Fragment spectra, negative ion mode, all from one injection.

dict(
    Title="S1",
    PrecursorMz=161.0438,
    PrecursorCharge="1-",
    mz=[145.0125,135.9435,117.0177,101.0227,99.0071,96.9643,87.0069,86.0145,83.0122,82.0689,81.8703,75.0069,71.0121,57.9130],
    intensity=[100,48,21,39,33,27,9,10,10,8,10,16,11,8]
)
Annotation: Ion formula probably C6H9O5-. This scan alone may not settle the call. Some main peaks are unassigned, so the spectrum may be mixed. RT = 545 s CE 35.

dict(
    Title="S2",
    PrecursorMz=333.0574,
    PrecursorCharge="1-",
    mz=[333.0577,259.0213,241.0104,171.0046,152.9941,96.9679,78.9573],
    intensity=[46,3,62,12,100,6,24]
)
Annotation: Precursor loses C6H10O5 to 171.0046, C6H12O6 to 152.9941. Ranked ion formulas (unconfirmed): C11H13N2O10- (71% of fragment height); C12H17N2O5S2- (74% of fragment height). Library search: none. RT = 535 s CE 35.

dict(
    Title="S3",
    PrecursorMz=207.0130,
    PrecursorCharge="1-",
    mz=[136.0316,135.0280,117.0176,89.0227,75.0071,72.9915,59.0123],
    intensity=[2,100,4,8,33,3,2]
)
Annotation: Ion formula probably C6H7O8-. This scan alone may not settle the call. Some main peaks are unassigned, so the spectrum may be mixed. RT = 547 s CE 35.

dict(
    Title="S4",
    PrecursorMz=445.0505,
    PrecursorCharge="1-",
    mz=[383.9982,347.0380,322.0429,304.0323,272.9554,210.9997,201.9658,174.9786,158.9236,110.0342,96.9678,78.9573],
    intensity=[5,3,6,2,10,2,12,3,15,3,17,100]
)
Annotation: Likely Cdp-ethanolamine, NCCOP(=O)(O)OP(=O)(O)OCC1OC(n2ccc(N)nc2=O)C(O)C1O (C11H20N4O11P2, [M-H]-). Some main peaks are unassigned, so the spectrum may be mixed. RT = 538 s CE 35.

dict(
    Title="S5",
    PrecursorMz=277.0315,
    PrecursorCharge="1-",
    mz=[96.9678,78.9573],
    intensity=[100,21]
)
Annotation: Ion formula C6H14O10P-; adduct and structure open. Some main peaks are unassigned, so the spectrum may be mixed. RT = 538 s CE 35.

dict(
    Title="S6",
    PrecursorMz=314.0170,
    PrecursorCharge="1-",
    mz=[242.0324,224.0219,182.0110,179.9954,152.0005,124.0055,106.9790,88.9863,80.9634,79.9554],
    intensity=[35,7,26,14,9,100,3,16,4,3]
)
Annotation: Ion formula C8H12NO10S-; adduct and structure open. RT = 560 s CE 40.

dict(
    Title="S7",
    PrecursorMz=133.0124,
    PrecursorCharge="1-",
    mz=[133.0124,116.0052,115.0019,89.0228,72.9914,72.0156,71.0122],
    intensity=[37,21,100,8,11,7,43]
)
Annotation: Precursor loses H2O to 115.0019, C2H4O2 to 72.9914. No formula scored well. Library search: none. RT = 563 s CE 35.

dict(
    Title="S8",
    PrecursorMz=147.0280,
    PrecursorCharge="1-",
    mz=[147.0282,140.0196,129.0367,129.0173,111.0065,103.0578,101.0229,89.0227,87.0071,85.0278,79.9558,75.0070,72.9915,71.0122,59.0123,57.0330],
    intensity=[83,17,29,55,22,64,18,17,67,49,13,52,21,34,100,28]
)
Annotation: Precursor loses H2O to 129.0173, 2 H2O to 111.0065, CH2O2 to 101.0229, C2H4O2 to 87.0071. No formula scored well. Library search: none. RT = 550 s CE 35.

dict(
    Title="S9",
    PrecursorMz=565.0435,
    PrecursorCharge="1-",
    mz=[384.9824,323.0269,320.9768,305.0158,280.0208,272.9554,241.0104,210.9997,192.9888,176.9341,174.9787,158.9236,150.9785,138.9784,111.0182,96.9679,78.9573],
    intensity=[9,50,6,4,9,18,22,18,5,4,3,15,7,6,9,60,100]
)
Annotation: Ion formula C15H23N2O17P2-; adduct and structure open. Some main peaks are unassigned, so the spectrum may be mixed. RT = 554 s CE 35.

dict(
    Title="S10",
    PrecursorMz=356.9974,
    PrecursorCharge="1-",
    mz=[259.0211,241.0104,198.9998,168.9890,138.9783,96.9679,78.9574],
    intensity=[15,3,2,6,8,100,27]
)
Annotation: Ion formula C6H15O13P2-; adduct and structure open. Another ion of the same compound would help confirm this. Some main peaks are unassigned, so the spectrum may be mixed. RT = 545 s CE 35.

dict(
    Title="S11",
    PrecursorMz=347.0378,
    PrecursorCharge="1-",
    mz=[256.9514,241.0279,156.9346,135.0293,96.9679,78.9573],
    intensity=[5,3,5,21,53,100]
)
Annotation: Ion formula probably C10H12N4O8P-. This scan alone may not settle the call. Some main peaks are unassigned, so the spectrum may be mixed. RT = 544 s CE 35.

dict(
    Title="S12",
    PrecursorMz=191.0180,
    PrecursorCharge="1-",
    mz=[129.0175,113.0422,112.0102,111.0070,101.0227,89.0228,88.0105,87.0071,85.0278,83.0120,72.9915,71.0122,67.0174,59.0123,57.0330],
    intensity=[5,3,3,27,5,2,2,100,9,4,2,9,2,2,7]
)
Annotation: Ion C6H7O7-, likely [M-H]- of C6H8O7; structure open. Some main peaks are unassigned, so the spectrum may be mixed. RT = 541 s CE 35.

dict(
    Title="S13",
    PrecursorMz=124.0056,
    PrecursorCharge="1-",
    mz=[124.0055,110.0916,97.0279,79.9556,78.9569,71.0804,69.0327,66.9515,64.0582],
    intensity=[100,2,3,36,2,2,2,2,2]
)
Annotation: Reads as inorganic or metal-containing ion. RT = 542 s CE 35.

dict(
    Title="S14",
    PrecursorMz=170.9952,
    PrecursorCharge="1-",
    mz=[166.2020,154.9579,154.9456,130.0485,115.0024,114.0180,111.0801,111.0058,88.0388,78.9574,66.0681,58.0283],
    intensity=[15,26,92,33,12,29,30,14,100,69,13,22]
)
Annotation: Ion formula probably C3H6O6P-. What was isolated is the M+2 isotope of that ion. RT = 541 s CE 35.

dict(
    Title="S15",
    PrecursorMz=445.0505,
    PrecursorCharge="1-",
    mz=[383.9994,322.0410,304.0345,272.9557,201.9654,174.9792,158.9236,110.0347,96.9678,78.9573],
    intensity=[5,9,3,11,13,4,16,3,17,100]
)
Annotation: Likely Cdp-ethanolamine, NCCOP(=O)(O)OP(=O)(O)OCC1OC(n2ccc(N)nc2=O)C(O)C1O (C11H20N4O11P2, [M-H]-). Some main peaks are unassigned, so the spectrum may be mixed. RT = 563 s CE 35.

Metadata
Sample origin: Mus musculus
Mass spectrometer: Thermo Q Exactive Orbitrap
Sample metadata: treatment: 13C-glucose infusion of dam for 3 hours; material: fetal brain; health: normal pregnancy (euglycemic); genotype: wild type dam; time: embryonic day 18; chromatography: HILIC; SeQuant ZIC-HILIC (150 x 2.1mm,5um)
Study: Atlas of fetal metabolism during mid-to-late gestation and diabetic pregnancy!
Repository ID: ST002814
